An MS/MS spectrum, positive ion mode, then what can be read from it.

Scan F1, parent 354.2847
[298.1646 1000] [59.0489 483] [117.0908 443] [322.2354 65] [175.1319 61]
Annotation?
Best ion formula, uncertain: C17H40NO6+. A better scan would help confirm this. Some main peaks are unassigned, so the spectrum may be mixed. Observed at 8.2 min.

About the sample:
Source given for the study: environmental samples
Acquired on: Q Exactive
Preparation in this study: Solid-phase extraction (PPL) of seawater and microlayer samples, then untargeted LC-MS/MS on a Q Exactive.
Setting: seaspray mesocosm
Material: filter
Extract: solid-phase extraction (PPL)
Study: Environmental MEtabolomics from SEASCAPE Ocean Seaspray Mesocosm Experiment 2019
